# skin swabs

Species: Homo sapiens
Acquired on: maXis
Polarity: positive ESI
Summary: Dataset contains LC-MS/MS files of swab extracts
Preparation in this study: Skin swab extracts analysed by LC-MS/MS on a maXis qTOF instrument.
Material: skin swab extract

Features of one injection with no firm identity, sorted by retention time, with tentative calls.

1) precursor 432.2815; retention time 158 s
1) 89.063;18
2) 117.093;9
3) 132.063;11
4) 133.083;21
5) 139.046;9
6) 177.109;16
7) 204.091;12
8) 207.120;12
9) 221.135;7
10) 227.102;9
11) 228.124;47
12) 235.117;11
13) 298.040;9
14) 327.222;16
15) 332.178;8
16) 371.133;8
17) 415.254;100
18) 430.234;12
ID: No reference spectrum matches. No confident formula. Neutral losses: NH3 to 415.254.

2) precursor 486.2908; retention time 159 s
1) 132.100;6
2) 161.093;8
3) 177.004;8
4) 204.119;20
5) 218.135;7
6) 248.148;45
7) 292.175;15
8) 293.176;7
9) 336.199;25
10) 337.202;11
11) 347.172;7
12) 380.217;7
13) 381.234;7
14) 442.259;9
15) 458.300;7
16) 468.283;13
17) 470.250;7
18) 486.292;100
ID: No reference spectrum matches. No confident formula. Neutral losses: H2O to 468.283, CO to 458.300.

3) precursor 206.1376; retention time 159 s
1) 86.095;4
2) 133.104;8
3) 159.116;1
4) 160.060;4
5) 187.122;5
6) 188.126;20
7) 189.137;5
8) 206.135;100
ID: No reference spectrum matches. No confident formula. Neutral losses: H2O to 188.126. By mass alone: 86.095 C5H12N+. Commonly read as 86.095 (leucine or isoleucine immonium), though other structures fit.

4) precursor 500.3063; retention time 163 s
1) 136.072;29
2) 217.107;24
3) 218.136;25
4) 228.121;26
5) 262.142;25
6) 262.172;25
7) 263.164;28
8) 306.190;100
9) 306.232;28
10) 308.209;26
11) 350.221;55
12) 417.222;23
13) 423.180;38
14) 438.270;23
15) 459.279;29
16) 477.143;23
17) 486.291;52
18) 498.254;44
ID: Best ion formula, uncertain: C22H46NO11+. This ion alone may not settle the call. (p = 0.78).
Peak formulas, by exact mass: 217.107 C10H17O5+; 218.136 C10H20NO4+; 228.121 C11H18NO4+; 262.142 C15H20NO3+; 263.164 C16H23O3+; 306.190 C14H28NO6+; 308.209 C14H30NO6+; 438.270 C20H40NO9+; 459.279 C20H43O11+; 486.291 C21H44NO11+

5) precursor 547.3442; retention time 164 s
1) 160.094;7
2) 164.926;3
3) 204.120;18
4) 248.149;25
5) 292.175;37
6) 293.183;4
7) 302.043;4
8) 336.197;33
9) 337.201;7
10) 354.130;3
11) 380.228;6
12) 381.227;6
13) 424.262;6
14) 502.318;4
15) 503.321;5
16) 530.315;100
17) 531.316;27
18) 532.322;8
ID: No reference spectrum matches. Ranked ion formulas (unconfirmed): C29H47N4O6+ (89% of fragment height). Neutral losses: NH3 to 530.315.

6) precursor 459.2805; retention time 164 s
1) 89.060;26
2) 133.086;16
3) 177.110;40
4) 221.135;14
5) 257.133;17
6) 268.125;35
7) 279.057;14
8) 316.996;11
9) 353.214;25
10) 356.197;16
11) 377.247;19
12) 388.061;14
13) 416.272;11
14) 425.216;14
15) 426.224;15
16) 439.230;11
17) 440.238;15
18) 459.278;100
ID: Best ion formula, uncertain: C20H43O11+. May be an in-source fragment.

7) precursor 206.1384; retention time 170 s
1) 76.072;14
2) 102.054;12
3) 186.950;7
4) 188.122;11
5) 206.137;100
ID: Composition C9H20NO4+; not identified further. This scan alone may not settle the call.

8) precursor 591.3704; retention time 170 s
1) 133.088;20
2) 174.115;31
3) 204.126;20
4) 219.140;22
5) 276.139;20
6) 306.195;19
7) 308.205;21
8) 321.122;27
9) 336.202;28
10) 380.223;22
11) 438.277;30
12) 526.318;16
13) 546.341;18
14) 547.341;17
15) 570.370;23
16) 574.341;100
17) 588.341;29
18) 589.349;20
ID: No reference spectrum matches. No confident formula. Neutral losses: NH3 to 574.341.
